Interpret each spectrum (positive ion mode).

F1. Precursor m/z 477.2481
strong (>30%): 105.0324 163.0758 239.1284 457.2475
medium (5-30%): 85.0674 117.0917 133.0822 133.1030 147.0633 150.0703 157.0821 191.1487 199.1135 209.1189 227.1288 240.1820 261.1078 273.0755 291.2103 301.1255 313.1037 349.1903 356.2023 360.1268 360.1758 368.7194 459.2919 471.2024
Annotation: Tentative composition C26H37O8+. This ion alone may not settle the call. Retention 4.2 min.

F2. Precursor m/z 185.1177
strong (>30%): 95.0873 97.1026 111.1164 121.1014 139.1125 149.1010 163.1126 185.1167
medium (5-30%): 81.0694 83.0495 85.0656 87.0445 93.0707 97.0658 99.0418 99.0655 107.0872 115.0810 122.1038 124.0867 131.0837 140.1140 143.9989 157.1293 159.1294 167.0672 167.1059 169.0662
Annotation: Neutral losses: H2O to 167.1059, CH2O2 to 139.1125, CH2O2 + H2O to 121.1014, C2H2O3 to 111.1164. Likely formula C10H16O3 ([M+H]+, ion C10H17O3+). Retention 3.6 min.

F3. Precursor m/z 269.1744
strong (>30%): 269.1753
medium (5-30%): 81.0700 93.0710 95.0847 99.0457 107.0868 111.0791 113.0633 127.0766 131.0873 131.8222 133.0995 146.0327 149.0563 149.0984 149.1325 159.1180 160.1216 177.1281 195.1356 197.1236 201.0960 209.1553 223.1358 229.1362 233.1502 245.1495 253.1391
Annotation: Tentative composition C15H25O4+. Retention 4.0 min.

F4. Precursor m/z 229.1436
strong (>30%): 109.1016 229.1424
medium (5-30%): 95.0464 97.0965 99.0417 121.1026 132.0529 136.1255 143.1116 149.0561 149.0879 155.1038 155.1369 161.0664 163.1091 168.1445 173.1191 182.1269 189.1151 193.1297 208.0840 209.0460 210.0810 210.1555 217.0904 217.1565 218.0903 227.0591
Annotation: Tentative composition C12H21O4+. This spectrum alone may not be enough to confirm it. Some main peaks are unassigned, so the spectrum may be mixed. Retention 3.3 min.

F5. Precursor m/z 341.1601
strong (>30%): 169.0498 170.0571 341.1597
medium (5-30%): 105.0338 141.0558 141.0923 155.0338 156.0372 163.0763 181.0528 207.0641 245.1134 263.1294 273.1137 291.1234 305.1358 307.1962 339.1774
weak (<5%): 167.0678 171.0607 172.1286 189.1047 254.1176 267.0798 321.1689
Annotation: Likely formula C17H24O7 ([M+H]+, ion C17H25O7+). (p = 0.82). Retention 3.3 min.

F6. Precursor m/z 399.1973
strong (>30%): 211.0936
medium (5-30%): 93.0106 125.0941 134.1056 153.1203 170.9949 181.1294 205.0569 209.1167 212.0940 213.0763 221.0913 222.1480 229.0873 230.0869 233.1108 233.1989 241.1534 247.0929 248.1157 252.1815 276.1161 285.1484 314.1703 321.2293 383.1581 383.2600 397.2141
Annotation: Tentative composition C18H32NaO8+. This ion alone may not settle the call. (p = 0.67). Retention 3.2 min.

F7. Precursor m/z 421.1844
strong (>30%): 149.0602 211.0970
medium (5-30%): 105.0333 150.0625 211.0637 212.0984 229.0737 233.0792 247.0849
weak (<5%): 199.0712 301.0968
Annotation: Tentatively 2-(2-Hydroxyethoxy)ethyl benzoate, O=C(OCCOCCO)c1ccccc1 (C11H14O4, [2M+H]+). This ion alone may not settle the call. (p = 0.67). Retention 3.4 min.

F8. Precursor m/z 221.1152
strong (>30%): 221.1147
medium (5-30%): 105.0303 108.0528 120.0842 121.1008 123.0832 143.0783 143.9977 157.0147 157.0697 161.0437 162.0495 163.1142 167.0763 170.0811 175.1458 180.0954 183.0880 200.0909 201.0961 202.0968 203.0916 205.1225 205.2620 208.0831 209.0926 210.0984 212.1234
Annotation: Composition C11H18NaO3+; not identified further. This ion alone may not settle the call. Some main peaks are unassigned, so the spectrum may be mixed. Retention 3.8 min.

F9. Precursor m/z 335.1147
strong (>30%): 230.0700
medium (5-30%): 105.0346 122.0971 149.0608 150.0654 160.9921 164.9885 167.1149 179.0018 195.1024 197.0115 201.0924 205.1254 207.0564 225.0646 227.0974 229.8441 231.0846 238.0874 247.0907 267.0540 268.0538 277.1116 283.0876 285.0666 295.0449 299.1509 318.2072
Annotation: Neutral losses: C5H8 to 267.0540. Low-mass fragments fit 122.0971 C8H12N+. Retention 3.4 min.

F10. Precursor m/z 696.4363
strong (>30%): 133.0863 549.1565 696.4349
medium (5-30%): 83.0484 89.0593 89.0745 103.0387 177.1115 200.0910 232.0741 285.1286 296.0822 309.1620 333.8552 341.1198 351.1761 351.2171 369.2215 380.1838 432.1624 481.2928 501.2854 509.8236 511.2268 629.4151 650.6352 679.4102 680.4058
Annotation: Neutral losses: NH3 to 679.4102. Tentative composition C30H66NO16+. (p = 0.74). Retention 3.1 min.

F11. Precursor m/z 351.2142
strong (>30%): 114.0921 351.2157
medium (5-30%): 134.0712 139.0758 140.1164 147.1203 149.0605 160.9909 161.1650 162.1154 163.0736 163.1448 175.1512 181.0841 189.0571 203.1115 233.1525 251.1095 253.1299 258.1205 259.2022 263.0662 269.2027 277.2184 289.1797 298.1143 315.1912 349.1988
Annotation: Neutral losses: 2 H2O to 315.1912. Low-mass fragments fit 161.1650 C8H21N2O+. Retention 4.1 min.

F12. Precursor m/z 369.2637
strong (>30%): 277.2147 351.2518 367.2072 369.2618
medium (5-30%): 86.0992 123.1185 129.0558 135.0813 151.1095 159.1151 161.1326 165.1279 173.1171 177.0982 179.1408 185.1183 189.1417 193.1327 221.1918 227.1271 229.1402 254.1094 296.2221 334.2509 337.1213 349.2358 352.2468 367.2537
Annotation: Neutral losses: H2O to 351.2518. Tentative composition C21H37O5+. Retention 4.0 min.

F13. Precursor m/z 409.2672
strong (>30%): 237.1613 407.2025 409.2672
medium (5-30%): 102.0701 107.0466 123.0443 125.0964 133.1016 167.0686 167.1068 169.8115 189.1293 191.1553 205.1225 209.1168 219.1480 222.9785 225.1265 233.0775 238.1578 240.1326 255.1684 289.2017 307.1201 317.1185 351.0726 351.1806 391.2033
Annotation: Low-mass fragments fit 133.1016 C10H13+. Retention 3.7 min.

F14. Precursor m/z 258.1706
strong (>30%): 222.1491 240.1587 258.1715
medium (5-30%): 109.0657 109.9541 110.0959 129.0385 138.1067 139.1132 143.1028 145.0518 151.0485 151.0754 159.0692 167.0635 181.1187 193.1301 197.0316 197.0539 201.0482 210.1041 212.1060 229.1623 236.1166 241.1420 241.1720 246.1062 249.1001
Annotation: Neutral losses: H2O to 240.1587, 2 H2O to 222.1491. Tentative composition C13H24NO4+. Retention 3.1 min.

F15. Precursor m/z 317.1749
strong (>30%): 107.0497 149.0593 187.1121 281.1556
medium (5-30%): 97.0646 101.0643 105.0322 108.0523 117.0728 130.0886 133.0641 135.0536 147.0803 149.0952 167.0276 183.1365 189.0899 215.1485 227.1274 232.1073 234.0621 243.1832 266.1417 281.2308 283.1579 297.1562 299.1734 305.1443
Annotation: Tentative composition C19H25O4+. (p = 0.75). Retention 3.6 min.

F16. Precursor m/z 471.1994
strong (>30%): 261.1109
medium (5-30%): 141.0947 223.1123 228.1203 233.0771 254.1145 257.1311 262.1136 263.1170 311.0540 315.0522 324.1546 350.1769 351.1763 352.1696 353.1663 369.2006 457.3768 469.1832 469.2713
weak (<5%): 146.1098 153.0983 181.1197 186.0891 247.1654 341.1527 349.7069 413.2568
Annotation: Tentative composition C24H32NaO8+. (p = 0.59). Retention 4.2 min.

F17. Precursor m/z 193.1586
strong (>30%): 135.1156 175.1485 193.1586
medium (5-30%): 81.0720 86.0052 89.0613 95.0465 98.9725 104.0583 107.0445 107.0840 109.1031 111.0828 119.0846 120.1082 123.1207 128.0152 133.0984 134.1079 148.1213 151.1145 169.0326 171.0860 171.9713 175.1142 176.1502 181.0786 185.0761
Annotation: Neutral losses: H2O to 175.1485. Composition C13H21O+; not identified further. Some main peaks are unassigned, so the spectrum may be mixed. Retention 4.0 min.

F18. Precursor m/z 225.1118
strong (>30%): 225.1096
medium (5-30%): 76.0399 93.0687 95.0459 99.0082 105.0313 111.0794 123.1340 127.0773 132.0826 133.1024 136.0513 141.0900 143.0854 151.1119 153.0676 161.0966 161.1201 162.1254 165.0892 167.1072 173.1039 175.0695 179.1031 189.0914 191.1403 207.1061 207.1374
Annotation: Neutral losses: C2H4O2 to 165.0892, CH2O2 + H2O to 161.0966, C2H2O3 to 151.1119, C5H8O4 to 93.0687. Composition C10H18NaO4+; not identified further. This ion alone may not settle the call. Retention 3.6 min.

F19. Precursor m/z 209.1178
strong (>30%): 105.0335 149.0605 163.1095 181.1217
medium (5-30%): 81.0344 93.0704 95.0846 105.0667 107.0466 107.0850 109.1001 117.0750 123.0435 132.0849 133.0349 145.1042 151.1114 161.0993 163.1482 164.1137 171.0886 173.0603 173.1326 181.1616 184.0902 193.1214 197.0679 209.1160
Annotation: Neutral losses: CO to 181.1217. Composition C12H17O3+; not identified further. Retention 3.8 min.

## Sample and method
Organism: Homo sapiens
Instrument: maXis (Bruker Daltonics maXis series)
Preparation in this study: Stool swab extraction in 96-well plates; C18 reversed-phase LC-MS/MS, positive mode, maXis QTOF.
Material: human stool
Title: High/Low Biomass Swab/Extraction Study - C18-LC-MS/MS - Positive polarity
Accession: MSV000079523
